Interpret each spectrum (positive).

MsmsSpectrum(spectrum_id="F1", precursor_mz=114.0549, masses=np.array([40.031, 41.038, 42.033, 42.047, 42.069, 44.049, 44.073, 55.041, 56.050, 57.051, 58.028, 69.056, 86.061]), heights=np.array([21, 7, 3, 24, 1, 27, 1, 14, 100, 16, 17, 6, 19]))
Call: Likely formula C5H7NO2 ([M+H]+, ion C5H8NO2+). Confidence 0.82.
Annotated peaks: 86.061 C4H8NO+ | 58.028 C2H4NO+ | 56.050 C3H6N+ | 44.049 C2H6N+ | 41.038 C3H5+
Ranked candidates for C5H7NO2 [M+H]+: N-Methylsuccinimide, CN1C(=O)CCC1=O 0.34 | 2-ethylidene-1,3-oxazolidin-4-one, CC=C1NC(=O)CO1 0.03 | none of these 0.63

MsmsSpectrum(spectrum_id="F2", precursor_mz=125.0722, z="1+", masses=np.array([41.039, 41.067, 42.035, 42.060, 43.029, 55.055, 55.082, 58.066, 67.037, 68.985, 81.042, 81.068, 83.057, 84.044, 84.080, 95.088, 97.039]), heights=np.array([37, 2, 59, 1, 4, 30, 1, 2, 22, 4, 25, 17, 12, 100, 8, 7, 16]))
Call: Low-mass fragments fit 97.039 C4H5N2O+, 84.044 C4H6NO+, 55.055 C4H7+, 41.039 C3H5+.

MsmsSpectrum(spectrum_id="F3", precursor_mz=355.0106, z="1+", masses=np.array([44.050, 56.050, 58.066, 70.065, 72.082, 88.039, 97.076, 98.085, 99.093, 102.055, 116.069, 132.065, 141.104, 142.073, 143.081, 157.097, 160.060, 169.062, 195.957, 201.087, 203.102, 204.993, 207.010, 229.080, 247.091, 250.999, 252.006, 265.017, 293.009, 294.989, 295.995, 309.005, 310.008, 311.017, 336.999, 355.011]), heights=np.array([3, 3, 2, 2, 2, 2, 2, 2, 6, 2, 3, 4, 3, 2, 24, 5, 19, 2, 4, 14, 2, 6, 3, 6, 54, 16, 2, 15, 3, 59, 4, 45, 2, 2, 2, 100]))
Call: Precursor loses CH2O2 to 309.005, C2H4O2 to 294.989. Low-mass fragments fit 143.081 C6H11N2O2+, 132.065 C5H10NO3+, 56.050 C3H6N+, 44.050 C2H6N+.

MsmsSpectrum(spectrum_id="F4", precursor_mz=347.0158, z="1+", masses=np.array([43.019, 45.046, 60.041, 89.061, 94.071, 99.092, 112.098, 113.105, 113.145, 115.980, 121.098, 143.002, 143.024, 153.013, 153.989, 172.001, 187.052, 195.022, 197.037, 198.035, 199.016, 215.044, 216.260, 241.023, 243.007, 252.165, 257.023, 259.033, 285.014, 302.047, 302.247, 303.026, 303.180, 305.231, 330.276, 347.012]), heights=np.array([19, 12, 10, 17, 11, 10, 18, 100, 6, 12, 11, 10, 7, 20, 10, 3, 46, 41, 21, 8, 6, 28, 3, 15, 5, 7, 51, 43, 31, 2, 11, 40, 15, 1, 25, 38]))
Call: Precursor loses CO2 to 303.026. Low-mass fragments fit 99.092 C5H11N2+.

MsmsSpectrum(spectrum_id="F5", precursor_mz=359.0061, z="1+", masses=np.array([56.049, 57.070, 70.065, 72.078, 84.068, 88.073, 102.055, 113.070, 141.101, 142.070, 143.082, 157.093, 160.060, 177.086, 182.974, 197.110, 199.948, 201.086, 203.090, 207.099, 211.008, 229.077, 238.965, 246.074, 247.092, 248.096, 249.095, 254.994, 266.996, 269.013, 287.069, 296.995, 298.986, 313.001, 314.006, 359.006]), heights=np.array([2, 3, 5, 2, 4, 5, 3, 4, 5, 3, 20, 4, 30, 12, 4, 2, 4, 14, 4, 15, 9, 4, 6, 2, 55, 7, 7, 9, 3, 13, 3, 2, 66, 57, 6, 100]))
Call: Precursor loses CH2O2 to 313.001, C2H4O2 to 298.986. Low-mass fragments fit 70.065 C4H8N+, 57.070 C4H9+.

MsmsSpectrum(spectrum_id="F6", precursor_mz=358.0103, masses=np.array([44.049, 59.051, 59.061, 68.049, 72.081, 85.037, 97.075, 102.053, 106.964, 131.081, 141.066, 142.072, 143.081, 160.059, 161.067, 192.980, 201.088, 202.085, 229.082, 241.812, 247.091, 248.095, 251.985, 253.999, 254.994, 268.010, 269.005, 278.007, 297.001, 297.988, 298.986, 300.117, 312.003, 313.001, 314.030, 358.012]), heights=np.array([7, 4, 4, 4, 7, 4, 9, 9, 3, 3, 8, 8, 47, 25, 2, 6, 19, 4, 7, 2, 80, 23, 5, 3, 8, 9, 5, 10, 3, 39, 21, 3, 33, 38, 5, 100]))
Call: Precursor loses CH2O2 to 312.003, C2H4O2 to 297.988. Low-mass fragments fit 143.081 C6H11N2O2+, 97.075 C5H9N2+, 72.081 C4H10N+, 68.049 C4H6N+, 44.049 C2H6N+.

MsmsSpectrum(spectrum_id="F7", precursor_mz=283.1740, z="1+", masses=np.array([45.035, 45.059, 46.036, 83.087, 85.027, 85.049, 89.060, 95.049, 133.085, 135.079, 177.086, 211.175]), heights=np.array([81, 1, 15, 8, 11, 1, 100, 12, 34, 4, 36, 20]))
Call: Low-mass fragments fit 95.049 C6H7O+, 89.060 C4H9O2+.

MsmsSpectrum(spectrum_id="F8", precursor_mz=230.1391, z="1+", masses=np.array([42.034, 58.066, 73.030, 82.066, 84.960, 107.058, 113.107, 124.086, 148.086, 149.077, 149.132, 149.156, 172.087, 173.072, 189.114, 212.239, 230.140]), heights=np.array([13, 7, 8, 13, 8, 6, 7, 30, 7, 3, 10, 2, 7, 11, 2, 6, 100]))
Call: Tentative composition C12H16N5+. The call may need more than this one scan. Confidence 0.79.
Annotated peaks: 230.140 C12H16N5+ precursor | 189.114 C10H13N4+ | 172.087 C10H10N3+ | 148.086 C8H10N3+ | 124.086 C6H10N3+ | 113.107 C6H13N2+ | 82.066 C5H8N+ | 58.066 C3H8N+ | 42.034 C2H4N+

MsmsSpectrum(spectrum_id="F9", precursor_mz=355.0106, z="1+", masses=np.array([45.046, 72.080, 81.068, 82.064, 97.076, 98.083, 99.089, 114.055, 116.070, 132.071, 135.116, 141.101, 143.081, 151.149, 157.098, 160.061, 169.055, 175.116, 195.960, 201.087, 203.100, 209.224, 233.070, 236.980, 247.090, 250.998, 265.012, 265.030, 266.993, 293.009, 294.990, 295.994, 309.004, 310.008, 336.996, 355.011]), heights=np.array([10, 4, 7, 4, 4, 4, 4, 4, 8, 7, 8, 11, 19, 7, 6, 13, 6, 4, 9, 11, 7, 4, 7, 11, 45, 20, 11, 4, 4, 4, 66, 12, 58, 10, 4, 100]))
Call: Candidate ion formulas, none certain: C14H16BrN2O2S+ (score 0.36, explains 64%). Precursor loses CH2O2 to 309.004, C2H4O2 to 294.990. Low-mass fragments fit 151.149 C11H19+, 143.081 C6H11N2O2+, 135.116 C10H15+, 116.070 C5H10NO2+, 114.055 C5H8NO2+, 97.076 C5H9N2+, 72.080 C4H10N+.

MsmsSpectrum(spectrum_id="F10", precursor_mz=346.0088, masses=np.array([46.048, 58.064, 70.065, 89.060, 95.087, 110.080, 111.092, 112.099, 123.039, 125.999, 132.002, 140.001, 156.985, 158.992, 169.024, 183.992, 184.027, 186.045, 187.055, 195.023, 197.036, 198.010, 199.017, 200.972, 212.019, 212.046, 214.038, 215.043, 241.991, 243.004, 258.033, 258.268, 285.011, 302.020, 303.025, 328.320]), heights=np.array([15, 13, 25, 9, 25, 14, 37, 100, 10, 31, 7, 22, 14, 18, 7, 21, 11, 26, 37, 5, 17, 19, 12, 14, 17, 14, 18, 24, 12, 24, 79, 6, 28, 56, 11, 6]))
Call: Precursor loses CO2 to 302.020. Low-mass fragments fit 111.092 C6H11N2+, 89.060 C4H9O2+, 70.065 C4H8N+, 58.064 C3H8N+.

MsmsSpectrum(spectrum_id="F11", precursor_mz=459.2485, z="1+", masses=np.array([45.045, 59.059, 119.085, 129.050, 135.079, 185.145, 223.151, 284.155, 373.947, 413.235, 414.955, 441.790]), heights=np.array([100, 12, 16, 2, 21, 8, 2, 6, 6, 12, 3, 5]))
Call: Low-mass fragments fit 119.085 C9H11+, 59.059 C2H7N2+.

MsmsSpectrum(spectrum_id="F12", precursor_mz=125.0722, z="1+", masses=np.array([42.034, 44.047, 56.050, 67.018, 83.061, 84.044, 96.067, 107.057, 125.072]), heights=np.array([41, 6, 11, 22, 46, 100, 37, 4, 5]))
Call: Precursor loses C2H2O to 83.061. Low-mass fragments fit 84.044 C4H6NO+, 83.061 C4H7N2+, 67.018 C4H3O+, 56.050 C3H6N+, 42.034 C2H4N+.

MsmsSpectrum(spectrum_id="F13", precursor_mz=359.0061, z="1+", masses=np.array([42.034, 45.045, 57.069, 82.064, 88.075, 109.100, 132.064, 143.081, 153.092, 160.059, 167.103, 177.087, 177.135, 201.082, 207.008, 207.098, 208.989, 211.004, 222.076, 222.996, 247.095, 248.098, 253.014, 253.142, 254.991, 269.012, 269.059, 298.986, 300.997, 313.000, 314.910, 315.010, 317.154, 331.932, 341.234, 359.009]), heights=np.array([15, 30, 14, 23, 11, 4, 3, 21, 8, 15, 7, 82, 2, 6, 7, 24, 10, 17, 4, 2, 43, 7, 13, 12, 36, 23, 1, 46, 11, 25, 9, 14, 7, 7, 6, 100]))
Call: Precursor loses CH2O2 to 313.000, C2H4O2 to 298.986. Low-mass fragments fit 153.092 C9H13O2+, 143.081 C6H11N2O2+, 88.075 C4H10NO+, 57.069 C4H9+, 42.034 C2H4N+.

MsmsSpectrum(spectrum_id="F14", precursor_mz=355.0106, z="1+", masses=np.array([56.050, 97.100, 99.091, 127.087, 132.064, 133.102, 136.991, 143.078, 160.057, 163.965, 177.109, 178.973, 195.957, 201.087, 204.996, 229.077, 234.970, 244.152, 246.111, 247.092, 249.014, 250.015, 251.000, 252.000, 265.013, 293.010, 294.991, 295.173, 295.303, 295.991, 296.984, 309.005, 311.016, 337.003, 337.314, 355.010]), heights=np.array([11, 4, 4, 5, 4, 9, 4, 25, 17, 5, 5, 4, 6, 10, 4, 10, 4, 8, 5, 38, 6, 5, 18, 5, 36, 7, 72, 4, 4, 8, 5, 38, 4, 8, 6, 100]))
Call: Precursor loses CH2O2 to 309.005, C2H4O2 to 294.991. Low-mass fragments fit 132.064 C5H10NO3+, 127.087 C6H11N2O+, 99.091 C5H11N2+, 97.100 C7H13+, 56.050 C3H6N+.

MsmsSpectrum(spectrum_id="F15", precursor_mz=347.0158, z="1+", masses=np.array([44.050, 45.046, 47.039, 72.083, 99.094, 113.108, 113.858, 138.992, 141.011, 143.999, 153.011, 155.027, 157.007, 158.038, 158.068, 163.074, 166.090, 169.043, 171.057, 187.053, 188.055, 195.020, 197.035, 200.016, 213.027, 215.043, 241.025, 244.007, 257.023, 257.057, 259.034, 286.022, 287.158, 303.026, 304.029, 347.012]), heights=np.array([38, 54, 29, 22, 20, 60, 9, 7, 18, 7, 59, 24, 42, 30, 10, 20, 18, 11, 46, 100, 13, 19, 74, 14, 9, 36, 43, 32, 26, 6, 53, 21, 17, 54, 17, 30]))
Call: Precursor loses CO2 to 303.026. Low-mass fragments fit 113.108 C6H13N2+, 44.050 C2H6N+.

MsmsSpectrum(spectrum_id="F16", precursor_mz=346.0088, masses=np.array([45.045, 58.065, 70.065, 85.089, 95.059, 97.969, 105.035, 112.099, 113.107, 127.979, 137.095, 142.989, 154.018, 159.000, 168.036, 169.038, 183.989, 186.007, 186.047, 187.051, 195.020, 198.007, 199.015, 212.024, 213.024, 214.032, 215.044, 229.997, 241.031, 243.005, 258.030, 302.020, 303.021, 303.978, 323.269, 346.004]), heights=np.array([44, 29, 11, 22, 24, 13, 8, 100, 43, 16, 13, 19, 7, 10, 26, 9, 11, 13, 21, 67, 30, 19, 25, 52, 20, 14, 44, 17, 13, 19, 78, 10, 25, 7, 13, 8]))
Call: Low-mass fragments fit 113.107 C6H13N2+, 70.065 C4H8N+, 58.065 C3H8N+.

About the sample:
Species: Homo sapiens
Mass spectrometer: 6545 Q-TOF LC/MS
Data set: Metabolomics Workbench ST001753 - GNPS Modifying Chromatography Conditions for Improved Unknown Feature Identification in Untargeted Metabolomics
Tags: GNPS
